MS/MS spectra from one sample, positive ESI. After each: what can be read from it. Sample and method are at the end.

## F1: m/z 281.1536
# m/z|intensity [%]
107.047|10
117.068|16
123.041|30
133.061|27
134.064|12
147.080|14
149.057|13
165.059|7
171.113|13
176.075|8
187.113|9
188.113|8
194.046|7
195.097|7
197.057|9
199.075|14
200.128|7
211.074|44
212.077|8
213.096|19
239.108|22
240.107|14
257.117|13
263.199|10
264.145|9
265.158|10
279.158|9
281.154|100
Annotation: Ion formula probably C19H21O2+. Elutes at 3.7 min.

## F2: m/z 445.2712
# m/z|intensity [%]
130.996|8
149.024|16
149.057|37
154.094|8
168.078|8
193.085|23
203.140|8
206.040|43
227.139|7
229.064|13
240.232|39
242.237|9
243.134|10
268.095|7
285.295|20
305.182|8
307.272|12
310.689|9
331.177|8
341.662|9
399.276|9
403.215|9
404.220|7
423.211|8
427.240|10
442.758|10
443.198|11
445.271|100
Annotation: [M+Na]+ of C20H42N2O5S; probably CCCCCCCCCCCC(=O)NCCC[N+](C)(C)CC(O)CS(=O)(=O)[O-] or a near isomer. Likely class: Fatty Acyls. Another ion of the same compound would help confirm this. Confidence 0.76. Elutes at 3.6 min.
Peak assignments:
  445.271 = C20H42N2NaO5S+ precursor
  240.232 = C15H30NO+
  149.024 = C8H5O3+
  130.996 = C4H3O5+

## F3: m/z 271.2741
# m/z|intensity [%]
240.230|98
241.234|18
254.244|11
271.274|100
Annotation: [M+H]+ of C16H34N2O; a weak lead is putrescine-C12:0, CCCCCCCCCCCC(=O)NCCCCN or something close to it. A better scan would help confirm this. Confidence 0.54. Elutes at 3.7 min.
Peak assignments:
  271.274 = C16H35N2O+ precursor
  254.244 = C16H32NO+ loss of NH3
  240.230 = C15H30NO+ loss of CH5N

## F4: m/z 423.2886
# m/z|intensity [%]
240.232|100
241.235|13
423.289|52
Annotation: [M+H]+ of C20H42N2O5S; probably CCCCCCCCCCCC(=O)NCCC[N+](C)(C)CC(O)CS(=O)(=O)[O-] or a near isomer. Likely class: Fatty Acyls. Confidence 0.77. Elutes at 3.6 min.
Chance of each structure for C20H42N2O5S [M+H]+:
  CCCCCCCCCCCC(=O)NCCC[N+](C)(C)CC(O)CS(=O)(=O)[O-]: 0.77
  other: 0.23
Peak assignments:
  423.289 = C20H43N2O5S+ precursor
  240.232 = C15H30NO+ loss of C5H13NO4S

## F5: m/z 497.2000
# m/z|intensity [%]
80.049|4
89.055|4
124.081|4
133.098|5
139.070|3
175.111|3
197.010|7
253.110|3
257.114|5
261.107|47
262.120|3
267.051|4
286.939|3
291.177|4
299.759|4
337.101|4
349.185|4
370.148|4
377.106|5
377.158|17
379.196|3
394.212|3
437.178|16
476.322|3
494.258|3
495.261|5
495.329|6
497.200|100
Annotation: Ion formula probably C22H34NaO11+. A better scan would help confirm this. Confidence 0.72. Elutes at 3.5 min.
Peak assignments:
  497.200 = C22H34NaO11+ precursor
  291.177 = C14H27O6+
  267.051 = C12H11O7+
  261.107 = C13H18NaO4+
  175.111 = C12H15O+

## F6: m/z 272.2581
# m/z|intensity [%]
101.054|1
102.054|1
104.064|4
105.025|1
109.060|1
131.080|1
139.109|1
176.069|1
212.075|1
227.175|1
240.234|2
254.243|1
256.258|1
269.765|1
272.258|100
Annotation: Ion formula probably C16H34NO2+. A better scan would help confirm this. Elutes at 3.8 min.

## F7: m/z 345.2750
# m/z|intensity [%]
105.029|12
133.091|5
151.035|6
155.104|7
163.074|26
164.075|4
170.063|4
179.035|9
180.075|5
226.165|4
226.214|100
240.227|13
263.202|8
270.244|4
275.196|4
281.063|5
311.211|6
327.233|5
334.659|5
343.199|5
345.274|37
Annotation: [M+H]+ of C18H36N2O4; a weak lead is CCCCCCCCCCCC(=O)NCCN(CCO)CC(=O)O or something close to it. Confidence 0.50. Elutes at 3.6 min.
Chance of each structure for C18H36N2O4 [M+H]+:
  CCCCCCCCCCCC(=O)NCCN(CCO)CC(=O)O: 0.50
  other: 0.50
Peak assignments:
  345.274 = C18H37N2O4+ precursor
  275.196 = C13H27N2O4+ loss of C5H10
  270.244 = C16H32NO2+ loss of C2H5NO2
  263.202 = C17H27O2+ loss of CH10N2O2
  226.214 = C14H28NO+ loss of C4H9NO3
  163.074 = C10H11O2+ loss of C8H26N2O2
  105.029 = C2H5N2O3+

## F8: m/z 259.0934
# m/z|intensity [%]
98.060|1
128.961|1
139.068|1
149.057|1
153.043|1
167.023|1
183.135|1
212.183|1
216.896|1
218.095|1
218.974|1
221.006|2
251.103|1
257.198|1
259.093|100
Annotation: Ion formula probably C13H16NaO4+. A better scan would help confirm this. Elutes at 3.5 min.

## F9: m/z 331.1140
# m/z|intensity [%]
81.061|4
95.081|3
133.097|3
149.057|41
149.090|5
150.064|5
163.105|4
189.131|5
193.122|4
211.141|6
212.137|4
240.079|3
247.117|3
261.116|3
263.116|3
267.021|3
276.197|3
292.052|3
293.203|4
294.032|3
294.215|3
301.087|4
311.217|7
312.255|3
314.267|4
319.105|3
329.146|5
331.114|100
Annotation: Ion formula probably C18H19O6+. A better scan would help confirm this. Elutes at 3.5 min.

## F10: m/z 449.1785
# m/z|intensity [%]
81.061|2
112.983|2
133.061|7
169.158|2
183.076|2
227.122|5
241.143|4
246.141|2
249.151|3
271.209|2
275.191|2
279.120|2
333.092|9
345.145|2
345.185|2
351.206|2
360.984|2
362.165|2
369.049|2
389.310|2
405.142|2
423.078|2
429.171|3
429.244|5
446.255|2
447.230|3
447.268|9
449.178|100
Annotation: Losses from the precursor: HF to 429.171. No formula scored well. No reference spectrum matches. Elutes at 3.6 min.

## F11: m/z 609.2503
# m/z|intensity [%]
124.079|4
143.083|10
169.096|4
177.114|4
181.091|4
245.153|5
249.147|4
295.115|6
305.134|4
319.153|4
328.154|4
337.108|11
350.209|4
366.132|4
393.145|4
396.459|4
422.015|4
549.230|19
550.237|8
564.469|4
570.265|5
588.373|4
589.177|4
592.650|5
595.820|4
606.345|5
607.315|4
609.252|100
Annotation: Ion C28H42NaO13+, likely [M+Na]+ of C28H42O13; structure open. A better scan would help confirm this. Confidence 0.90. Elutes at 3.7 min.
Peak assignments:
  609.252 = C28H42NaO13+ precursor
  337.108 = C11H22NaO10+

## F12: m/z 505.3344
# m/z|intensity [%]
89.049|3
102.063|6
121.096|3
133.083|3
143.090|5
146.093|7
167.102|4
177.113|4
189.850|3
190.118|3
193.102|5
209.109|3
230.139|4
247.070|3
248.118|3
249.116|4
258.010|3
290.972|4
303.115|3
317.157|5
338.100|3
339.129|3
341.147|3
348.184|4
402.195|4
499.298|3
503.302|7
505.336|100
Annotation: Ion formula probably C24H50NaO9+. Another ion of the same compound would help confirm this. Elutes at 3.6 min.

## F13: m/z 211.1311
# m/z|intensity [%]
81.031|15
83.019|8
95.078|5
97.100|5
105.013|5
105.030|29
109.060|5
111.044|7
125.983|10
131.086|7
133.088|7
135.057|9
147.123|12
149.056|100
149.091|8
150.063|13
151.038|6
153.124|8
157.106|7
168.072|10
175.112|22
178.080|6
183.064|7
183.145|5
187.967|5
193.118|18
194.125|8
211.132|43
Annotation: Ion formula C12H19O3+; adduct and structure open. A better scan would help confirm this. Much of the strong signal is not assigned to this ion. Elutes at 3.6 min.

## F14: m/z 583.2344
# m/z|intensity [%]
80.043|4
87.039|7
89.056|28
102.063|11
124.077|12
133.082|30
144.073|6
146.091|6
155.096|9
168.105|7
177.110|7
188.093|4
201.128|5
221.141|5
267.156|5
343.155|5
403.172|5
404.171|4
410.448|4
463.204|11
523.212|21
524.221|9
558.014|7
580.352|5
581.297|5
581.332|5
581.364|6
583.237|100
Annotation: Ion formula probably C26H40NaO13+. A better scan would help confirm this. Elutes at 3.6 min.

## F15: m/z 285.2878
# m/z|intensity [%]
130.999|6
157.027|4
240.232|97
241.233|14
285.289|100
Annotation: [M+H]+ of C17H36N2O; a weak lead is N-[3-(Dimethylamino)propyl]dodecanamide, CCCCCCCCCCCC(=O)NCCCN(C)C or something close to it. A better scan would help confirm this. Confidence 0.52. Elutes at 3.8 min.
Chance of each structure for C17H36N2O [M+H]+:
  N-[3-(Dimethylamino)propyl]dodecanamide, CCCCCCCCCCCC(=O)NCCCN(C)C: 0.52
  N-[2-(dimethylamino)ethyl]tridecanamide, CCCCCCCCCCCCC(=O)NCCN(C)C: 0.10
  N-[3-(ethylamino)propyl]dodecanamide, CCCCCCCCCCCC(=O)NCCCNCC: 0.04
  other: 0.34
Peak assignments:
  285.289 = C17H37N2O+ precursor
  240.232 = C15H30NO+ loss of C2H7N

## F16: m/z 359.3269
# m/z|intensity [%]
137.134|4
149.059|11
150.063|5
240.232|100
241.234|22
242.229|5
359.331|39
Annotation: [M]+ of C20H43N2O3; probably CCCCCCCCCCCC(=O)NCCC[N+](C)(C)CC(O)CO or a near isomer. A better scan would help confirm this. Confidence 0.70. Elutes at 3.6 min.
Chance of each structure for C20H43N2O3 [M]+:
  CCCCCCCCCCCC(=O)NCCC[N+](C)(C)CC(O)CO: 0.70
  other: 0.30
Peak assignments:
  240.232 = C15H30NO+ loss of C5H13NO2

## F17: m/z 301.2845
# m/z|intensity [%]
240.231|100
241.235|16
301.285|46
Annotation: [M+H]+ of C17H36N2O2; a weak lead is lauramidopropyl dimethylamine oxide, CCCCCCCCCCCC(=O)NCCC[N+](C)(C)[O-] or something close to it. Confidence 0.65. Elutes at 3.8 min.
Chance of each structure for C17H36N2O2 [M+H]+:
  lauramidopropyl dimethylamine oxide, CCCCCCCCCCCC(=O)NCCC[N+](C)(C)[O-]: 0.65
  other: 0.35
Peak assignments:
  301.285 = C17H37N2O2+ precursor
  240.231 = C15H30NO+ loss of C2H7NO

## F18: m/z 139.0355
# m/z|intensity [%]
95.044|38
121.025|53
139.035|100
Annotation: Ion formula probably C5H8NaO3+. A better scan would help confirm this. Confidence 0.74. Elutes at 3.5 min.
Chance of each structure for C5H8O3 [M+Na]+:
  Levulinic acid, CC(=O)CCC(=O)O: 0.16
  other: 0.84
Peak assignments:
  139.035 = C5H8NaO3+ precursor
  121.025 = C5H6NaO2+ loss of H2O

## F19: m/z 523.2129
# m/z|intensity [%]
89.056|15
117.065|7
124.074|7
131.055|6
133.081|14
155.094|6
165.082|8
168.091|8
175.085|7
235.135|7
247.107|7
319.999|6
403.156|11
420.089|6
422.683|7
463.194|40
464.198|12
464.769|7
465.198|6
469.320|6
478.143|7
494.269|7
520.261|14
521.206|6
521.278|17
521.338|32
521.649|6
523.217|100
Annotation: Ion formula probably C24H36NaO11+. A better scan would help confirm this. Elutes at 3.6 min.

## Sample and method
Organism or sample type: Homo sapiens
MS platform: maXis
Study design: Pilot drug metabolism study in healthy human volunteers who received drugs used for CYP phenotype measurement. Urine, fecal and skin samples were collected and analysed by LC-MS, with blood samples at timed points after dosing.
Sample: clinical group: healthy; material: skin
Title: DrugMetabolism
Tags: fecal, urine, skin, healthy subjects, drug metabolism
